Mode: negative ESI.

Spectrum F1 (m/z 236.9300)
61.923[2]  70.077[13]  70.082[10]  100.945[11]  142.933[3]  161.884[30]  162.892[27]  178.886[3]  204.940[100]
Reads as inorganic or metal-containing ion. Retention 2135 s. CE 21.5.

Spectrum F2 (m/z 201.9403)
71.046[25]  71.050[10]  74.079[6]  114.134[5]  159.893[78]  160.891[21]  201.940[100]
Reads as inorganic or metal-containing ion. A better scan would help confirm this. Retention 2135 s. CE 21.5.

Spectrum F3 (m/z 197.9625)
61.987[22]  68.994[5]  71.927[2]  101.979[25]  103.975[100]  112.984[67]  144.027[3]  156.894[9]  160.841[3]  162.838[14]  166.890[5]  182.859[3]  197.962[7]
Reads as inorganic or metal-containing ion. Retention 2138 s. CE 21.5.

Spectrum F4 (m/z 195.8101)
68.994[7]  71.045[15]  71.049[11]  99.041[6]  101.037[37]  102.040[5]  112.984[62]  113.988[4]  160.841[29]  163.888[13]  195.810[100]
Reads as inorganic or metal-containing ion. Retention 2138 s. CE 21.5.

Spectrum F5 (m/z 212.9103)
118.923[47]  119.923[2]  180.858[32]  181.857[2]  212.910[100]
Reads as inorganic or metal-containing ion. Retention 2136 s. CE 21.5.

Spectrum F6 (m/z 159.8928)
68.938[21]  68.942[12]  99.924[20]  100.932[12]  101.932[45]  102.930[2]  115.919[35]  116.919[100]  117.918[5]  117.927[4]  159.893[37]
Reads as inorganic or metal-containing ion. The spectrum may be mixed. Retention 2139 s. CE 21.5.

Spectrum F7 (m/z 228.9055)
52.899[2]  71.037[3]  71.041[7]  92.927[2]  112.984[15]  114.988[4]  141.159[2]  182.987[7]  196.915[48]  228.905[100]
Reads as inorganic or metal-containing ion. Retention 2135 s. CE 21.5.

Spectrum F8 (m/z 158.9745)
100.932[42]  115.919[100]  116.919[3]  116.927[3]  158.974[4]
Reads as inorganic or metal-containing ion. Retention 2136 s. CE 21.5.

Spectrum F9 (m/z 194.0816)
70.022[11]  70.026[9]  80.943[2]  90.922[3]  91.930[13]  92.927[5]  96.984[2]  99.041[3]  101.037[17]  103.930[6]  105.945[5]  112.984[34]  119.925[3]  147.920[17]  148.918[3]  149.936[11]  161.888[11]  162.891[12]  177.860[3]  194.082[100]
Reads as inorganic or metal-containing ion. A better scan would help confirm this. The spectrum may be mixed. Retention 2136 s. CE 21.5.

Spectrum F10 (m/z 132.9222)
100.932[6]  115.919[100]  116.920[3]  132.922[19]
Reads as inorganic or metal-containing ion. A better scan would help confirm this. Retention 2136 s. CE 21.5.

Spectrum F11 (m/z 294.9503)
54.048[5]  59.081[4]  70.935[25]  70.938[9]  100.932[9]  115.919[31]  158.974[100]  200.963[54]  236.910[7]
Reads as inorganic or metal-containing ion. Retention 2137 s. CE 21.5.

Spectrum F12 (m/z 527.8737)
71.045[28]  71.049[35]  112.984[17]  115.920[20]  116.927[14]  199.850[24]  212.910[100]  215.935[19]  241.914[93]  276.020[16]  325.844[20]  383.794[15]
Reads as inorganic or metal-containing ion. Retention 2139 s. CE 21.5.

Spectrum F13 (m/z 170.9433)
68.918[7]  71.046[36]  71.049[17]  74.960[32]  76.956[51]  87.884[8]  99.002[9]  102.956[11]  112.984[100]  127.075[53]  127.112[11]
Reads as inorganic or metal-containing ion. Retention 2136 s. CE 21.5.

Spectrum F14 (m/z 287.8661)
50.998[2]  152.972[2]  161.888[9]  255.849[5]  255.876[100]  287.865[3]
Reads as inorganic or metal-containing ion. A better scan would help confirm this. Retention 2136 s. CE 21.5.

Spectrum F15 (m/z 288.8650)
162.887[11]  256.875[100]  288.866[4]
Reads as inorganic or metal-containing ion. A better scan would help confirm this. Retention 2136 s. CE 21.5.

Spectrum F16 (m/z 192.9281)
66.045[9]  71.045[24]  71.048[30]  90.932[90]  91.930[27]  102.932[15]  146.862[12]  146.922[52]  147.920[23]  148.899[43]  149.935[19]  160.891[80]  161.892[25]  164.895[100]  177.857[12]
Reads as inorganic or metal-containing ion. The spectrum may be mixed. Retention 2137 s. CE 21.5.

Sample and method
Organism or sample type: Solanum lycopersicum
Mass spectrometer: Thermo Q Exactive Plus Orbitrap
Extract: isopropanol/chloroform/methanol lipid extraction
Method: C30 reversed phase, negative mode
Material: roots
Strain: Moneymaker
Treatment: control (no waterlogging)
Dataset: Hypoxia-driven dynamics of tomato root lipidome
